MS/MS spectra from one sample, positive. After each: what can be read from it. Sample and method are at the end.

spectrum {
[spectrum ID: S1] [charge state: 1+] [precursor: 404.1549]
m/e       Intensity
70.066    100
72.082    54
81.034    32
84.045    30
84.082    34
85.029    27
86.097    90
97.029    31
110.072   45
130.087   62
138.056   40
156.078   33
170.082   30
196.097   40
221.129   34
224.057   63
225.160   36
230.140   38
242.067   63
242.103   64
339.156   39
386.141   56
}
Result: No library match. No formula scored well. Neutral losses: C6H10O5 to 242.103. Fragments with one fitting formula: 138.056 C7H8NO2+, 130.087 C6H12NO2+, 110.072 C5H8N3+, 97.029 C5H5O2+, 86.097 C5H12N+, 85.029 C4H5O2+, 84.082 C5H10N+, 84.045 C4H6NO+, 81.034 C5H5O+, 72.082 C4H10N+, 70.066 C4H8N+. Commonly read as 110.072 (histidine immonium), 86.097 (leucine or isoleucine immonium), 84.082 (lysine or pipecolate immonium), though other structures fit. Retention 5.2 min.

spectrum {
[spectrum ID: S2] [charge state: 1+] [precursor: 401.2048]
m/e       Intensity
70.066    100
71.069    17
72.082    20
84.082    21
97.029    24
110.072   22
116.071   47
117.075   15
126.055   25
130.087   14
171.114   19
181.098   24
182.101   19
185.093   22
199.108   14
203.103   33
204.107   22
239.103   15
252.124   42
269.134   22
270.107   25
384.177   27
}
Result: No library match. No formula scored well. Fragments with one fitting formula: 171.114 C8H15N2O2+, 130.087 C6H12NO2+, 126.055 C6H8NO2+, 116.071 C5H10NO2+, 97.029 C5H5O2+, 84.082 C5H10N+, 72.082 C4H10N+, 70.066 C4H8N+. Commonly read as 84.082 (lysine or pipecolate immonium), 70.066 (proline immonium), though other structures fit. Retention 5.2 min.

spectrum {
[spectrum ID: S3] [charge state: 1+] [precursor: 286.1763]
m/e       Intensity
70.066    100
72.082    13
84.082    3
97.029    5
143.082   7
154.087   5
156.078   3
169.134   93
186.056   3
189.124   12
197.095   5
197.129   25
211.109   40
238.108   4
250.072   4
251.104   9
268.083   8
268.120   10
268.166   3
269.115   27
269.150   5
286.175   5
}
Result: Tentatively Pro-Val-Ala, CC(NC(=O)C(NC(=O)C1CCCN1)C(C)C)C(=O)O or a related isomer (C13H23N3O4, [M+H]+). Likely class: Carboxylic acids and derivatives. Estimated probability 0.50. Retention 5.2 min.
Peak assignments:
- 286.175 C13H24N3O4+ (precursor)
- 269.150 C13H21N2O4+ loss of NH3
- 211.109 C10H15N2O3+ loss of C3H9NO
- 197.129 C10H17N2O2+ loss of C3H7NO2
- 189.124 C8H17N2O3+ loss of C5H7NO
- 169.134 C9H17N2O+
- 154.087 C8H12NO2+
- 143.082 C6H11N2O2+
- 97.029 C5H5O2+
- 72.082 C4H10N+
- 70.066 C4H8N+
Candidates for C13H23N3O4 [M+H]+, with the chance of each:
- Pro-Val-Ala, CC(NC(=O)C(NC(=O)C1CCCN1)C(C)C)C(=O)O: 0.16
- other: 0.84

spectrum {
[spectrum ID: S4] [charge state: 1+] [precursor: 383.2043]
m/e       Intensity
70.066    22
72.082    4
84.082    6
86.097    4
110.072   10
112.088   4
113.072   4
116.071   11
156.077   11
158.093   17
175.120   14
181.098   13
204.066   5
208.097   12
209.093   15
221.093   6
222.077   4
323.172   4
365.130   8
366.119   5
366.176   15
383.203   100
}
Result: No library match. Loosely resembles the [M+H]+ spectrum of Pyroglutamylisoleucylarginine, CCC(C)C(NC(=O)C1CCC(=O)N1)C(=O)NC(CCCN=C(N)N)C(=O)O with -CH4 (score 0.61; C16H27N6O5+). Tentative formulas, best first: C16H27N6O5+, score 0.30. Fragments with one fitting formula: 158.093 C6H12N3O2+, 156.077 C6H10N3O2+, 116.071 C5H10NO2+, 113.072 C5H9N2O+, 110.072 C5H8N3+, 86.097 C5H12N+, 84.082 C5H10N+, 72.082 C4H10N+, 70.066 C4H8N+. Commonly read as 110.072 (histidine immonium), 86.097 (leucine or isoleucine immonium), 84.082 (lysine or pipecolate immonium), though other structures fit. Retention 5.2 min.

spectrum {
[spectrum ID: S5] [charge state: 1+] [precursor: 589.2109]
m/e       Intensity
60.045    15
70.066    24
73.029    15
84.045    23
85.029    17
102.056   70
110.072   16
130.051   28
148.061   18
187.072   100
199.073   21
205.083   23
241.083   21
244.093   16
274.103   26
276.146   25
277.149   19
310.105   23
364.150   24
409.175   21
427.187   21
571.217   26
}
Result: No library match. No formula scored well. Fragments with one fitting formula: 148.061 C5H10NO4+, 130.051 C5H8NO3+, 110.072 C5H8N3+, 102.056 C4H8NO2+, 85.029 C4H5O2+, 84.045 C4H6NO+, 73.029 C3H5O2+, 70.066 C4H8N+, 60.045 C2H6NO+. Commonly read as 110.072 (histidine immonium), 84.045 (glutamate or glutamine fragment), 70.066 (proline immonium), though other structures fit. Retention 5.2 min.

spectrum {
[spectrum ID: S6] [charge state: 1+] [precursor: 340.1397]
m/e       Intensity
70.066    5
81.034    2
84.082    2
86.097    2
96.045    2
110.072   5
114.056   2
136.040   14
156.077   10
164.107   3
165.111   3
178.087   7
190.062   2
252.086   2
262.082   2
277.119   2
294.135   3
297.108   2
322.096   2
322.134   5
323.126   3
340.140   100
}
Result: Ion formula probably C16H22NO7+. Another ion of the same compound would help confirm this. Estimated probability 0.51. Retention 5.2 min.
Peak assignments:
- 340.140 C16H22NO7+ (precursor)
- 294.135 C15H20NO5+ loss of CH2O2
- 178.087 C10H12NO2+
- 164.107 C10H14NO+
- 136.040 C7H6NO2+
- 114.056 C5H8NO2+
- 96.045 C5H6NO+
- 86.097 C5H12N+
- 84.082 C5H10N+
- 81.034 C5H5O+
- 70.066 C4H8N+

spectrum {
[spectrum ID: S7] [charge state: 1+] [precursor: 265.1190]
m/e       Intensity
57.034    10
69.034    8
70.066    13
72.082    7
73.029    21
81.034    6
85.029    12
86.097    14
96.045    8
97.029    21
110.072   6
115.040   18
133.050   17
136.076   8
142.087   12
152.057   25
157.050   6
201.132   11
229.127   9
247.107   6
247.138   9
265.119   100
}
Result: The ion is C13H17N2O4+. Estimated probability 0.97. Retention 5.2 min.
Peak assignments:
- 265.119 C13H17N2O4+ (precursor)
- 157.050 C7H9O4+
- 142.087 C7H12NO2+
- 136.076 C8H10NO+
- 133.050 C5H9O4+
- 115.040 C5H7O3+
- 97.029 C5H5O2+
- 96.045 C5H6NO+
- 86.097 C5H12N+
- 85.029 C4H5O2+
- 81.034 C5H5O+
- 73.029 C3H5O2+
- 72.082 C4H10N+
- 70.066 C4H8N+
- 69.034 C4H5O+
- 57.034 C3H5O+

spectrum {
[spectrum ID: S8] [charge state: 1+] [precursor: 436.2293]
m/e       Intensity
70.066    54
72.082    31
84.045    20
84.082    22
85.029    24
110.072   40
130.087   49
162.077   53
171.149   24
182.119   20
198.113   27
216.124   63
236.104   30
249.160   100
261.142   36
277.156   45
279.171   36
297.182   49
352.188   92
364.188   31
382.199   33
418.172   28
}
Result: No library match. No formula scored well. Neutral losses: 3 H2O to 382.199. Fragments with one fitting formula: 162.077 C6H12NO4+, 130.087 C6H12NO2+, 110.072 C5H8N3+, 85.029 C4H5O2+, 84.082 C5H10N+, 84.045 C4H6NO+, 72.082 C4H10N+, 70.066 C4H8N+. Commonly read as 110.072 (histidine immonium), 84.082 (lysine or pipecolate immonium), 84.045 (glutamate or glutamine fragment), though other structures fit. Retention 5.2 min.

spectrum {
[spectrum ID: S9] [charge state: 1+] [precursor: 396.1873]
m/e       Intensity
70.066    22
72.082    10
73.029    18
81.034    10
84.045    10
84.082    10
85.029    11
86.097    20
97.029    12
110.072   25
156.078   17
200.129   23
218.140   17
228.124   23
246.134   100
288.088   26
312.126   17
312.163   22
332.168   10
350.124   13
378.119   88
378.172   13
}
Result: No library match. No formula scored well. Neutral losses: C12H20O10 to 72.082. Fragments with one fitting formula: 156.078 C6H10N3O2+, 110.072 C5H8N3+, 97.029 C5H5O2+, 86.097 C5H12N+, 85.029 C4H5O2+, 84.082 C5H10N+, 84.045 C4H6NO+, 81.034 C5H5O+, 73.029 C3H5O2+, 72.082 C4H10N+, 70.066 C4H8N+. Commonly read as 110.072 (histidine immonium), 86.097 (leucine or isoleucine immonium), 70.066 (proline immonium), though other structures fit. Retention 5.2 min.

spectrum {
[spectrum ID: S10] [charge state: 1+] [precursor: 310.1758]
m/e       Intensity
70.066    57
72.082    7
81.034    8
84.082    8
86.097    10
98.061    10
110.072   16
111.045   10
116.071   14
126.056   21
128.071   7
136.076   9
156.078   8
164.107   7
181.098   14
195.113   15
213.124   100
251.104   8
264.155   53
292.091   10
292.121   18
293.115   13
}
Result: Tentatively Pro-Pro-Pro, O=C(O)C1CCCN1C(=O)C1CCCN1C(=O)C1CCCN1 or a related isomer (C15H23N3O4, [M+H]+). Likely class: Polypeptides. Estimated probability 0.52. Retention 5.2 min.
Peak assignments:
- 251.104 C12H15N2O4+ loss of C3H9N
- 213.124 C10H17N2O3+ loss of C5H7NO
- 195.113 C10H15N2O2+
- 181.098 C9H13N2O2+
- 164.107 C10H14NO+
- 156.078 C6H10N3O2+
- 136.076 C8H10NO+
- 128.071 C6H10NO2+
- 126.056 C6H8NO2+
- 116.071 C5H10NO2+
- 111.045 C6H7O2+
- 110.072 C5H8N3+
- 98.061 C5H8NO+
- 86.097 C5H12N+
- 84.082 C5H10N+
- 81.034 C5H5O+
- 72.082 C4H10N+
- 70.066 C4H8N+
Candidates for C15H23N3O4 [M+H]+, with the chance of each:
- Pro-Pro-Pro, O=C(O)C1CCCN1C(=O)C1CCCN1C(=O)C1CCCN1: 0.29
- other: 0.71

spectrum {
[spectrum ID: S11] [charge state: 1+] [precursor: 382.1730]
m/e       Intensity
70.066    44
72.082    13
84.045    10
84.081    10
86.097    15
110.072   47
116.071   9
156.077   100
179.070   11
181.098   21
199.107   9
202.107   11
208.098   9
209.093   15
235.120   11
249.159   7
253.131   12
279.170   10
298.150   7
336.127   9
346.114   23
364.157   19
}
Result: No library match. No formula scored well. Neutral losses: C5H7NO3 to 253.131. Fragments with one fitting formula: 156.077 C6H10N3O2+, 116.071 C5H10NO2+, 110.072 C5H8N3+, 86.097 C5H12N+, 84.081 C5H10N+, 84.045 C4H6NO+, 72.082 C4H10N+, 70.066 C4H8N+. Commonly read as 110.072 (histidine immonium), 86.097 (leucine or isoleucine immonium), 70.066 (proline immonium), though other structures fit. Retention 5.2 min.

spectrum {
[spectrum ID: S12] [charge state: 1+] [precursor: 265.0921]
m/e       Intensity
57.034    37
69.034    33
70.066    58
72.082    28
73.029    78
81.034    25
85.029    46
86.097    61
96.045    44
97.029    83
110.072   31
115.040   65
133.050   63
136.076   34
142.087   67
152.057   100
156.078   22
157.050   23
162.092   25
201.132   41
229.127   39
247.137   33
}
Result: Possibly a dimer of the ion at 133.050. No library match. No formula scored well. Neutral losses: C5H8O4 to 133.050, C6H12O6 to 85.029. Fragments with one fitting formula: 156.078 C6H10N3O2+, 142.087 C7H12NO2+, 136.076 C8H10NO+, 133.050 C5H9O4+, 115.040 C5H7O3+, 110.072 C5H8N3+, 97.029 C5H5O2+, 96.045 C5H6NO+, 86.097 C5H12N+, 85.029 C4H5O2+, 81.034 C5H5O+, 73.029 C3H5O2+, 72.082 C4H10N+, 70.066 C4H8N+, 69.034 C4H5O+, 57.034 C3H5O+. Commonly read as 136.076 (tyrosine immonium), 110.072 (histidine immonium), 86.097 (leucine or isoleucine immonium), though other structures fit. Retention 5.2 min.

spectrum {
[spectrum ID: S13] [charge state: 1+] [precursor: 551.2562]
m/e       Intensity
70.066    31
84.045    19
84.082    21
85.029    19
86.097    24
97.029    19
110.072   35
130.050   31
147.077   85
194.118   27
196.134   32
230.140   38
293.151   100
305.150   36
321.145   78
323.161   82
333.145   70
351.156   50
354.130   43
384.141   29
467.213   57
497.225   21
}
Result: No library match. No formula scored well. Fragments with one fitting formula: 147.077 C5H11N2O3+, 130.050 C5H8NO3+, 110.072 C5H8N3+, 97.029 C5H5O2+, 86.097 C5H12N+, 85.029 C4H5O2+, 84.082 C5H10N+, 84.045 C4H6NO+, 70.066 C4H8N+. Commonly read as 110.072 (histidine immonium), 86.097 (leucine or isoleucine immonium), 84.082 (lysine or pipecolate immonium), though other structures fit. Retention 5.2 min.

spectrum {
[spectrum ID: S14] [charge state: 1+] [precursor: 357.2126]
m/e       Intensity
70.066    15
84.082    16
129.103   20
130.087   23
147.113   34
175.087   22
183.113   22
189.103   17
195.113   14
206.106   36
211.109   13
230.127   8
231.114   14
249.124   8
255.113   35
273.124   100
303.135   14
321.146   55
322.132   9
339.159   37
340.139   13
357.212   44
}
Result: Ion formula probably C16H29N4O5+. The call may need more than this one scan. Retention 5.2 min.

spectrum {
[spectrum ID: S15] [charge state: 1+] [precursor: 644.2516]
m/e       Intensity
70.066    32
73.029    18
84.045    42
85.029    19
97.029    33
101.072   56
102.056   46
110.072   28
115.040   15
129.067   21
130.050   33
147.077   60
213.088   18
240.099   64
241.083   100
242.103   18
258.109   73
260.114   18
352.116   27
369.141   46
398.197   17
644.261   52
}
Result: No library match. No formula scored well. Fragments with one fitting formula: 147.077 C5H11N2O3+, 130.050 C5H8NO3+, 129.067 C5H9N2O2+, 115.040 C5H7O3+, 110.072 C5H8N3+, 102.056 C4H8NO2+, 101.072 C4H9N2O+, 97.029 C5H5O2+, 85.029 C4H5O2+, 84.045 C4H6NO+, 73.029 C3H5O2+, 70.066 C4H8N+. Commonly read as 110.072 (histidine immonium), 84.045 (glutamate or glutamine fragment), 70.066 (proline immonium), though other structures fit. Retention 5.2 min.

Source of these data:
Source given for the study: cereal vinegar sediment (food)
Mass spectrometer: Q Exactive HF-X
Material: cereal vinegar sediment
Method: positive mode, HSS T3, Q Exactive HF-X
Extract: 80% methanol
Study: LC-MS raw data for cereal vinegar sediments
